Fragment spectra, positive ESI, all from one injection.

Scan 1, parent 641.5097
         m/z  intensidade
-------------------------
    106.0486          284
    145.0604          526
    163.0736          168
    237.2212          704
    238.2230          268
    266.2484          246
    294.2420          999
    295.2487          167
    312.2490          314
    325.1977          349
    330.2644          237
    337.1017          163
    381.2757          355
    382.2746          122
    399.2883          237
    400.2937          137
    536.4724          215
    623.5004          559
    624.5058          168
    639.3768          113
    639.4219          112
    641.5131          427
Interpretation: C36H69N2O7+; most likely C36H68N2O7 as [M+H]+. No structure assigned. Likely class: Carboxylic acids and derivatives. tR 9.2 min.
Possible structures for C36H68N2O7 [M+H]+ (probability): Topostin D (D640), CCCCCCCCCCCCCC(CC(=O)NCC(=O)NC(CO)C(=O)O)OC(=O)CCCCCCCCCCCC(C)C: 0.14 | CC(C)CCCCCCCCCCCC(=O)OC(CCCCCCCCCCC(C)C)CC(=O)NCC(=O)NC(CO)C(=O)O: 0.14 | NAGlySer 15:0/16:0, CCCCCCCCCCCCCCC(=O)OC(CCCCCCCC)CCCCCCC(=O)NCC(=O)NC(CO)C(=O)O: 0.04 | not listed: 0.68
Peak assignments: m/z 106.0486 C3H8NO3+ | m/z 145.0604 C5H9N2O3+ | m/z 163.0736 C10H11O2+ | m/z 237.2212 C16H29O+ | m/z 294.2420 C18H32NO2+ | m/z 325.1977 C18H29O5+ | m/z 330.2644 C21H34N2O+• | m/z 641.5131 C36H69N2O7+ (precursor)

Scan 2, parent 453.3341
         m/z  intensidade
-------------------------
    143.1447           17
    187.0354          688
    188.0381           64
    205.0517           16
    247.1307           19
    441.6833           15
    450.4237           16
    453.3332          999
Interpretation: Tentative composition C28H46NaO3+. tR 9.2 min.
Possible structures for C28H46O3 [M+Na]+ (probability): Cc1c(O)cc2c(c1C=O)OC(C)(CCCC(C)CCCC(C)CCCC(C)C)CC2: 0.11 | Cc1cc(O)c(C=O)c2c1OC(C)(CCCC(C)CCCC(C)CCCC(C)C)CC2: 0.10 | CC(=O)c1c(O)ccc2c1OC(C)(CCCC(C)CCCC(C)CCCC(C)C)CC2: 0.06 | CC(=O)c1cc2c(cc1O)OC(C)(CCCC(C)CCCC(C)CCCC(C)C)CC2: 0.04 | not listed: 0.69
Peak assignments: m/z 187.0354 C9H8NaO3+ | m/z 453.3332 C28H46NaO3+ (precursor)

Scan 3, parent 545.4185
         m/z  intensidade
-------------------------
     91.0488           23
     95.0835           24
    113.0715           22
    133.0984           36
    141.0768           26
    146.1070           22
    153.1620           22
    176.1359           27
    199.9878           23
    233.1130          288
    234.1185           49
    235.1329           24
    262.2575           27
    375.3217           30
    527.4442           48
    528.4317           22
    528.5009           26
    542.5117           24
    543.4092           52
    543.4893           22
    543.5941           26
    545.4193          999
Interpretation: Tentative composition C34H57O5+. tR 9.2 min.

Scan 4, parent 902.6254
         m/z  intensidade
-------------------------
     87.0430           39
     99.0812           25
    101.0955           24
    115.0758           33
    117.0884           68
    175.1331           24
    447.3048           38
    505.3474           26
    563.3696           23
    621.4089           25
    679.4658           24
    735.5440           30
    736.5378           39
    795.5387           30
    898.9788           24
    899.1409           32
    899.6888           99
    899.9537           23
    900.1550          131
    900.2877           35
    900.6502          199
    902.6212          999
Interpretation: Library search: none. Formula: undetermined. Low-mass fragments fit 101.0955 C6H13O+, 87.0430 C4H7O2+. tR 9.3 min.

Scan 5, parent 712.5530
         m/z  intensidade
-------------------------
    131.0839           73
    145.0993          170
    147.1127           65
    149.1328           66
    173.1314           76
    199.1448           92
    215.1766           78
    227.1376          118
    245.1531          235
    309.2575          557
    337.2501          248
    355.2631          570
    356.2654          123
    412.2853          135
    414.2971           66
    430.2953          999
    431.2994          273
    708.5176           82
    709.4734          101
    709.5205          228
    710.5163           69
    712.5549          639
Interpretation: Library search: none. Formula: undetermined. Low-mass fragments fit 173.1314 C13H17+. tR 9.3 min.

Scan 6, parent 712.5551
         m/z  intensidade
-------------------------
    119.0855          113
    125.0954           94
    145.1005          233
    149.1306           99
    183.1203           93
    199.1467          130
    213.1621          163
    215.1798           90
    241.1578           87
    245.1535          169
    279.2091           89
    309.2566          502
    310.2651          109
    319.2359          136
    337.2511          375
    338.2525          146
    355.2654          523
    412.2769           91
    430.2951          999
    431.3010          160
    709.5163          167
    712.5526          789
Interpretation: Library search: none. Formula: undetermined. Low-mass fragments fit 145.1005 C11H13+, 125.0954 C8H13O+, 119.0855 C9H11+. tR 9.3 min.

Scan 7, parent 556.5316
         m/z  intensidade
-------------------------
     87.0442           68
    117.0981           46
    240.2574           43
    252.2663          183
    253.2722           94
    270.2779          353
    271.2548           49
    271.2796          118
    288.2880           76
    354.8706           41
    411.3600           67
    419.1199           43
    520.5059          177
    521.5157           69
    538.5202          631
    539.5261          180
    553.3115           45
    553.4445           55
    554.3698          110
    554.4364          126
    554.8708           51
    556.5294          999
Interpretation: Tentative composition C34H70NO4+. tR 9.3 min.

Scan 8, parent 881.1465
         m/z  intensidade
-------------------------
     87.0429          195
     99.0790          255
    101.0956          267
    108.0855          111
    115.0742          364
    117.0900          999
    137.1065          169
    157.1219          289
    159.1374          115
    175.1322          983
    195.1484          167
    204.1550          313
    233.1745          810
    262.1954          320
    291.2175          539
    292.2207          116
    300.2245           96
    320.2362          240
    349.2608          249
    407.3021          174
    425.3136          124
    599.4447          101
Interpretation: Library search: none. Formula: undetermined. Low-mass fragments fit 159.1374 C9H19O2+, 157.1219 C9H17O2+, 137.1065 C8H13N2+, 101.0956 C6H13O+, 87.0429 C4H7O2+. tR 9.4 min.

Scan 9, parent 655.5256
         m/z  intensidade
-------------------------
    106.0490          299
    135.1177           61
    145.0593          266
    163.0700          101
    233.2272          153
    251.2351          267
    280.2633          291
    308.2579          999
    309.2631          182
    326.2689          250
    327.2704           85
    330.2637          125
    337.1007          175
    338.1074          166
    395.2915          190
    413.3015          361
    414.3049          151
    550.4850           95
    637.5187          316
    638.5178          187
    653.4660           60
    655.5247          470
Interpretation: C37H71N2O7+; most likely C37H70N2O7 as [M+H]+. No structure assigned. tR 9.4 min.
Possible structures for C37H70N2O7 [M+H]+ (probability): CC(C)CCCCCCCCCCCC(=O)OC(CCCCCCCCCCCC(C)C)CC(=O)NCC(=O)NC(CO)C(=O)O: 0.30 | NAGlySer 15:0/17:0, CCCCCCCCCCCCCCC(=O)OC(CCCCCCCC)CCCCCCCC(=O)NCC(=O)NC(CO)C(=O)O: 0.05 | not listed: 0.65
Peak assignments: m/z 106.0490 C3H8NO3+ | m/z 145.0593 C5H9N2O3+ | m/z 163.0700 C5H11N2O4+ | m/z 251.2351 C17H31O+ | m/z 280.2633 C18H34NO+ | m/z 308.2579 C19H34NO2+ | m/z 326.2689 C19H36NO3+ | m/z 330.2637 C18H36NO4+ | m/z 638.5178 C37H70N2O6+• | m/z 655.5247 C37H71N2O7+ (precursor)

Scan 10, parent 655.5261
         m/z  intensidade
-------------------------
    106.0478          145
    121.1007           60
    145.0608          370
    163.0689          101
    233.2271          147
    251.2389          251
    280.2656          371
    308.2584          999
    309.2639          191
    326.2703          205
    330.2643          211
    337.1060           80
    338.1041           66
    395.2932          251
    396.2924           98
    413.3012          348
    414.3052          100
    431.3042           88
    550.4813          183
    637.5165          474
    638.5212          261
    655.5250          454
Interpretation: C37H71N2O7+; most likely C37H70N2O7 as [M+H]+. No structure assigned. tR 9.4 min.

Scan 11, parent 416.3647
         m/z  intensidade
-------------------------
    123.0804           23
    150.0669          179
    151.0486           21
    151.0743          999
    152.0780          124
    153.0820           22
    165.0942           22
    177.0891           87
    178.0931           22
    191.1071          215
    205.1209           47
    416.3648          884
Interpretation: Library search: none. Tentative formulas, best first: C24H51NO2P+ (score 0.21, explains 47%). tR 9.4 min.

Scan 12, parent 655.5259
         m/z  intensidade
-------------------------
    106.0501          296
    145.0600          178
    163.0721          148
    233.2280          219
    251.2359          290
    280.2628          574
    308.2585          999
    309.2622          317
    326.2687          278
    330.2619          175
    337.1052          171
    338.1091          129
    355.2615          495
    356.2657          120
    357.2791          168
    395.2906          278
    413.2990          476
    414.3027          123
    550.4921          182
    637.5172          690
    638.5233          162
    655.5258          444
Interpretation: Composition C37H71N2O7+; not identified further. tR 9.4 min.

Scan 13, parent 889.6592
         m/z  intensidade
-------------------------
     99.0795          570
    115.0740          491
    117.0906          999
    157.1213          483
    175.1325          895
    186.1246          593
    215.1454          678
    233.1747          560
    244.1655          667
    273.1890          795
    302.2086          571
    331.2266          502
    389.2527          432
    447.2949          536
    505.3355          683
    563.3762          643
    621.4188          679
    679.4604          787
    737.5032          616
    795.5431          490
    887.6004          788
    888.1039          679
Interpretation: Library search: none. Formula: undetermined. Low-mass fragments fit 117.0906 C6H13O2+. tR 9.4 min.

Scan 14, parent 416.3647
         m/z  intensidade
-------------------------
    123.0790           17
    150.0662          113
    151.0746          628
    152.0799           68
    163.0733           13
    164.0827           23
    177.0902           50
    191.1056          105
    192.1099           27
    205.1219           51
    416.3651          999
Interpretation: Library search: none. Tentative formulas, best first: C24H51NO2P+ (score 0.14, explains 67%). tR 9.4 min.

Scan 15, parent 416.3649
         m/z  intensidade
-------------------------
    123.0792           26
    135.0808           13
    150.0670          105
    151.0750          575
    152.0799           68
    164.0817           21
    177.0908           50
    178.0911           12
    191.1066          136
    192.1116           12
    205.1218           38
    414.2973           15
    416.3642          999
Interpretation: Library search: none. Tentative formulas, best first: C24H51NO2P+ (score 0.15, explains 66%). tR 9.4 min.

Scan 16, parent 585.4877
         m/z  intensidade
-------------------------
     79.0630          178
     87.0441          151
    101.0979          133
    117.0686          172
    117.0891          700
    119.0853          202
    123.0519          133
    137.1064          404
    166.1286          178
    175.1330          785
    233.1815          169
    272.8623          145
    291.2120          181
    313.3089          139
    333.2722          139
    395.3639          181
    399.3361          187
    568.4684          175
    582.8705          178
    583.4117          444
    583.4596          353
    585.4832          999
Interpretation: Tentative composition C38H65O4+. Much of the strong signal is not assigned to this ion. tR 9.4 min.

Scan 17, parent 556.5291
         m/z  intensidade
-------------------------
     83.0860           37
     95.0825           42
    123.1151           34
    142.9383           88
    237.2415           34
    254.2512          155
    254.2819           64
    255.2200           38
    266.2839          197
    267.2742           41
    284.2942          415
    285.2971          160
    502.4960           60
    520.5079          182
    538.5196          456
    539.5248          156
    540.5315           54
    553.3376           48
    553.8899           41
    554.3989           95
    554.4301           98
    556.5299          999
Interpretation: Composition C34H70NO4+; not identified further. A better scan would help confirm this. tR 9.5 min.

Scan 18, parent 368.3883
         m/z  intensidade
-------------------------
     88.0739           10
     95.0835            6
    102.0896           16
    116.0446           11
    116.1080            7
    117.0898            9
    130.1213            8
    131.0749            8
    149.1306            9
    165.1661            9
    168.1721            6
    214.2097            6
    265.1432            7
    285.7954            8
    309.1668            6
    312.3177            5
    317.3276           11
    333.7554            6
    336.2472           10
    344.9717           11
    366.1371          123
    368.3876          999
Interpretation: Tentative composition C24H50NO+. The call may need more than this one scan. tR 9.5 min.

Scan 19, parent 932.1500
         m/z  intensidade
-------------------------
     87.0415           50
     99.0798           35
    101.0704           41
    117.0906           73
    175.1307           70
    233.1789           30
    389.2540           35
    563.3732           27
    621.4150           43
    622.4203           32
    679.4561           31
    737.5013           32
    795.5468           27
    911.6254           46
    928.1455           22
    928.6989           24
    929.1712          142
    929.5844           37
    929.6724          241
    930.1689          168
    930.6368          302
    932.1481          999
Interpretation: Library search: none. Formula: undetermined. Low-mass fragments fit 117.0906 C6H13O2+, 101.0704 C4H9N2O+. tR 9.5 min.

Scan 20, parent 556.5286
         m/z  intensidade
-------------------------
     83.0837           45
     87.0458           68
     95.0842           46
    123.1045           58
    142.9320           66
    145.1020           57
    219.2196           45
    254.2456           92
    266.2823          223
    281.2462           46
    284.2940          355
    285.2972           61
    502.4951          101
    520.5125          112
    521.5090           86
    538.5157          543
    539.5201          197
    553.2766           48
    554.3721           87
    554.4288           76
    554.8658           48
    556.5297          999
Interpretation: C34H70NO4+; most likely C34H69NO4 as [M+H]+. No structure assigned. A better scan would help confirm this. tR 9.5 min.
Peak assignments: m/z 95.0842 C7H11+ | m/z 254.2456 C16H32NO+ | m/z 266.2823 C18H36N+ | m/z 281.2462 C18H33O2+ | m/z 284.2940 C18H38NO+ | m/z 502.4951 C34H64NO+ loss of 3 H2O | m/z 538.5157 C34H68NO3+ loss of H2O | m/z 556.5297 C34H70NO4+ (precursor)

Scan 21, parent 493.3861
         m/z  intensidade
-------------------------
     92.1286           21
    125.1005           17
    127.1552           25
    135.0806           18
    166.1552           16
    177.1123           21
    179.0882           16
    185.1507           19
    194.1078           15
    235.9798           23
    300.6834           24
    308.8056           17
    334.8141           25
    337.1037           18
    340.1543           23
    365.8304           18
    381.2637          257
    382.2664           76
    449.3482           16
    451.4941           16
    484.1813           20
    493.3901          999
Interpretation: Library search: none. Formula: undetermined. Low-mass fragments fit 135.0806 C9H11O+. tR 9.5 min.

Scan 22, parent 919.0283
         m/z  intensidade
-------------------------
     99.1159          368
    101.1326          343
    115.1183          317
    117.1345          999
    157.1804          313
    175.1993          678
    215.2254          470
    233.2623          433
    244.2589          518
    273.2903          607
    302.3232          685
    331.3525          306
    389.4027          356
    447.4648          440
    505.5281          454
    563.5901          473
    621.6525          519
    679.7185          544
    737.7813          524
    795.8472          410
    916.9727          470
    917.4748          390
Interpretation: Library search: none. Formula: undetermined. Low-mass fragments fit 101.1326 C7H17+, 99.1159 C7H15+. tR 9.6 min.

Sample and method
Organism: Homo sapiens
Acquired on: maXis
Study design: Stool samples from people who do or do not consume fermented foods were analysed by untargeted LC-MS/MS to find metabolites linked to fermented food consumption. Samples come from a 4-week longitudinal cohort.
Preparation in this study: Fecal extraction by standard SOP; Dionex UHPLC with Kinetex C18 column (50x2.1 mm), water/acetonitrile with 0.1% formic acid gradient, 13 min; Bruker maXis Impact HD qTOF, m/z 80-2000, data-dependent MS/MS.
Material: feces
Study: Danone fermentation study
